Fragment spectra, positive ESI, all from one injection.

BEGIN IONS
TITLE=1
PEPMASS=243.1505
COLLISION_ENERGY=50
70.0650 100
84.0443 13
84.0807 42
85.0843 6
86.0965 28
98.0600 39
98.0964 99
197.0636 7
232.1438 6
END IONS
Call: Small ions: 98.0964 C6H12N+, 98.0600 C5H8NO+, 84.0807 C5H10N+, 84.0443 C4H6NO+, 70.0650 C4H8N+. Possible markers: 84.0807 (lysine or pipecolate immonium), 70.0650 (proline immonium). Formula: undetermined. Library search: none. The spectrum may be mixed. RT = 972 s

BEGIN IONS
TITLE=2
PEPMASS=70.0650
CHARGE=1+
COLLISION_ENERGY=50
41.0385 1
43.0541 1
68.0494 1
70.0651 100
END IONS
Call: Composition C4H8N+; not identified further. RT = 973 s.
Assigned peaks: 41.0385: C3H5+ (CH3N lost) | 43.0541: C3H7+ (HCN lost) | 70.0651: C4H8N+ (precursor)

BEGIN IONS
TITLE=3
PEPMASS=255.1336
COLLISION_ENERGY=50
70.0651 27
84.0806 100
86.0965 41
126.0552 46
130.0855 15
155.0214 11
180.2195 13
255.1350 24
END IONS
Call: C12H19N2O4+; most likely C12H18N2O4 as [M+H]+. No structure assigned. Class: Carboxylic acids and derivatives. The spectrum may be mixed. RT = 972 s.
Assigned peaks: 70.0651: C4H8N+ | 84.0806: C5H10N+ | 86.0965: C5H12N+ | 126.0552: C6H8NO2+ | 130.0855: C6H12NO2+ | 155.0214: C6H5NO4+• | 255.1350: C12H19N2O4+ (precursor)
Structure candidates for C12H18N2O4 [M+H]+, most likely first: 0.48 Pyridosine, Cc1cc(=O)c(O)cn1CCCCC(N)C(=O)O | 0.52 other

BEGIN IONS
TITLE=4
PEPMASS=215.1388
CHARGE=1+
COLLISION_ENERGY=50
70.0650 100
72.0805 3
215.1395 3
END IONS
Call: [M+H]+ of C10H18N2O3; probably H-Pro-Val-OH, CC(C)C(NC(=O)C1CCCN1)C(=O)O or a near isomer. Class: Carboxylic acids and derivatives. RT = 966 s.
Assigned peaks: 70.0650: C4H8N+ | 215.1395: C10H19N2O3+ (precursor)
Structure candidates for C10H18N2O3 [M+H]+, most likely first: 0.78 H-Pro-Val-OH, CC(C)C(NC(=O)C1CCCN1)C(=O)O | 0.22 other

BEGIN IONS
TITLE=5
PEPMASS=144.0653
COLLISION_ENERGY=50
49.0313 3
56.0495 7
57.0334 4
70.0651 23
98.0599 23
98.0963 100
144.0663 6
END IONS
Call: C6H10NO3+; most likely C6H9NO3 as [M+H]+. No structure assigned. Some main peaks are unassigned, so the spectrum may be mixed. The spectrum may be mixed. RT = 965 s

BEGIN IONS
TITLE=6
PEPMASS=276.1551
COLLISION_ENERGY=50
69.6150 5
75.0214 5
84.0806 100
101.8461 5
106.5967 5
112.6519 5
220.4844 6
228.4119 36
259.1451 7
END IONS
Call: C11H22N3O5+; most likely C11H21N3O5 as [M+H]+. No structure assigned. This scan alone may not settle the call. RT = 970 s.
Assigned peaks: 84.0806: C5H10N+
Structure candidates for C11H21N3O5 [M+H]+, most likely first: 0.48 lysylglutamic acid, NCCCCC(N)C(=O)NC(CCC(=O)O)C(=O)O | 0.03 gamma-Glutamyllysine, NCCCCC(NC(=O)CCC(N)C(=O)O)C(=O)O | 0.49 other

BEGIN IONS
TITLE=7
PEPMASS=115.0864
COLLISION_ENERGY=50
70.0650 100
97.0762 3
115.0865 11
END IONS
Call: Composition C5H11N2O+; not identified further. Class: Carboxylic acids and derivatives. RT = 970 s.
Assigned peaks: 70.0650: C4H8N+ (CH3NO lost) | 115.0865: C5H11N2O+ (precursor)
Structure candidates, most likely first: 0.27 3-aminopiperidin-2-one, NC1CCCNC1=O as [M+H]+ | 0.27 Ornithine, NCCCC(N)C(=O)O as [M+H-H2O]+ | 0.07 prolinamide, NC(=O)C1CCCN1 as [M+H]+ | 0.39 other

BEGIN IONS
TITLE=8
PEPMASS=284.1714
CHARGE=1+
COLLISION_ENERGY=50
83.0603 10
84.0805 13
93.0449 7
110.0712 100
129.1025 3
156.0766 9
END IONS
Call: [M+H]+ of C12H21N5O3; a weak lead is Histidinyl-Lysine, NCCCCC(NC(=O)C(N)Cc1c[nH]cn1)C(=O)O or something close to it. Class: Carboxylic acids and derivatives. RT = 968 s.
Assigned peaks: 83.0603: C4H7N2+ | 84.0805: C5H10N+ | 93.0449: C5H5N2+ | 110.0712: C5H8N3+ | 156.0766: C6H10N3O2+
Structure candidates for C12H21N5O3 [M+H]+, most likely first: 0.33 Histidinyl-Lysine, NCCCCC(NC(=O)C(N)Cc1c[nH]cn1)C(=O)O | 0.14 lysylhistidine, NCCCCC(N)C(=O)NC(Cc1cnc[nH]1)C(=O)O | 0.53 other

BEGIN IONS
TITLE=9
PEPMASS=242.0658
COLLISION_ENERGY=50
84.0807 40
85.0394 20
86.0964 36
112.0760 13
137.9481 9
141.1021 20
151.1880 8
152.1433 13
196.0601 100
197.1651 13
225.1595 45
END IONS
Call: C10H12NO6+; most likely C10H11NO6 as [M+H]+. No structure assigned. The spectrum may be mixed. RT = 971 s

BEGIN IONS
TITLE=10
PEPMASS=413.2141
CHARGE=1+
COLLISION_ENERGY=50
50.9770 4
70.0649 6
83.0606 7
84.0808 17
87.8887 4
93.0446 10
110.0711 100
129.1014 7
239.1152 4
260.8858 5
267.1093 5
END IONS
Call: [M+H]+ of C17H28N6O6; a weak lead is NCCCCC(NC(=O)C(N)Cc1cnc[nH]1)C(=O)NC(CCC(=O)O)C(=O)O or something close to it. Class: Polypeptides. RT = 971 s.
Assigned peaks: 70.0649: C4H8N+ | 83.0606: C4H7N2+ | 84.0808: C5H10N+ | 93.0446: C5H5N2+ | 110.0711: C5H8N3+ | 129.1014: C6H13N2O+ | 267.1093: C11H15N4O4+
Structure candidates for C17H28N6O6 [M+H]+, most likely first: 0.59 NCCCCC(NC(=O)C(N)Cc1cnc[nH]1)C(=O)NC(CCC(=O)O)C(=O)O | 0.41 other

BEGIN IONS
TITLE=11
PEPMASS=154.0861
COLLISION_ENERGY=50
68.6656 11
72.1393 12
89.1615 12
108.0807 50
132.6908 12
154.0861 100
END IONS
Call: C8H12NO2+; most likely C8H11NO2 as [M+H]+. No structure assigned. This scan alone may not settle the call. RT = 969 s.
Assigned peaks: 108.0807: C7H10N+ (CH2O2 lost) | 154.0861: C8H12NO2+ (precursor)

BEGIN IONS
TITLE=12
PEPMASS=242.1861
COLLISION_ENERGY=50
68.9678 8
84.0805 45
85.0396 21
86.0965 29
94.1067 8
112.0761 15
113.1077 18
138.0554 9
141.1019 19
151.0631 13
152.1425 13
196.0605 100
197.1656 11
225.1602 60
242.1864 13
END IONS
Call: C12H24N3O2+; most likely C12H23N3O2 as [M+H]+. No structure assigned. RT = 969 s.
Assigned peaks: 84.0805: C5H10N+ | 85.0396: C3H5N2O+ | 86.0965: C5H12N+ | 112.0761: C6H10NO+ | 113.1077: C6H13N2+ | 141.1019: C7H13N2O+ | 152.1425: C10H18N+ (C2H6N2O2 lost) | 197.1656: C11H21N2O+ (CH3NO lost) | 225.1602: C12H21N2O2+ (NH3 lost) | 242.1864: C12H24N3O2+ (precursor)
Structure candidates for C12H23N3O2 [M+H]+, most likely first: 0.34 3-(4-aminobutyl)-6-(2-methylpropyl)piperazine-2,5-dione, CC(C)CC1NC(=O)C(CCCCN)NC1=O | 0.12 3-(4-aminobutyl)-6-[(2S)-butan-2-yl]piperazine-2,5-dione, CCC(C)C1NC(=O)C(CCCCN)NC1=O (in silico) | 0.54 other

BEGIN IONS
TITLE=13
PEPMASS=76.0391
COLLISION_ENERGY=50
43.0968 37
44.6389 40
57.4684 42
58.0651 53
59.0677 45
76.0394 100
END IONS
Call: Ion formula probably C2H6NO2+. Some main peaks are unassigned, so the spectrum may be mixed. RT = 968 s

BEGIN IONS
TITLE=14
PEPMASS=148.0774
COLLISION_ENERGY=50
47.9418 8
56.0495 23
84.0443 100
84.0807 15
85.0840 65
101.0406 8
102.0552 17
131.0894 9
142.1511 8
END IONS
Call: Small ions: 84.0807 C5H10N+, 56.0495 C3H6N+. Possible markers: 84.0807 (lysine or pipecolate immonium). Formula: undetermined. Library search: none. The spectrum may be mixed. RT = 967 s

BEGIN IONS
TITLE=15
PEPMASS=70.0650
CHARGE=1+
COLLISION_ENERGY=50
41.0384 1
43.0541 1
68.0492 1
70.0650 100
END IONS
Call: Composition C4H8N+; not identified further. RT = 968 s.
Assigned peaks: 41.0384: C3H5+ (CH3N lost) | 43.0541: C3H7+ (HCN lost) | 70.0650: C4H8N+ (precursor)

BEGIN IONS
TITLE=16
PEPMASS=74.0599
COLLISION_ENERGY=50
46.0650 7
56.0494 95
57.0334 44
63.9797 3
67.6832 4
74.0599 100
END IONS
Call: C3H8NO+; most likely C3H7NO as [M+H]+. No structure assigned. RT = 968 s.
Assigned peaks: 46.0650: C2H8N+ (CO lost) | 56.0494: C3H6N+ (H2O lost) | 57.0334: C3H5O+ (NH3 lost) | 74.0599: C3H8NO+ (precursor)
Structure candidates for C3H7NO [M+H]+, most likely first: 0.39 Aminoacetone, CC(=O)CN | 0.09 Propanamide, CCC(N)=O | 0.03 2-aminoprop-2-en-1-ol, C=C(N)CO | 0.49 other

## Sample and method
Organism: Escherichia coli
Acquired on: Thermo Orbitrap Exploris 240
Dose: 4x MIC
Time: 0 h
Strain: clinical isolate
Material: culture supernatant
Dataset: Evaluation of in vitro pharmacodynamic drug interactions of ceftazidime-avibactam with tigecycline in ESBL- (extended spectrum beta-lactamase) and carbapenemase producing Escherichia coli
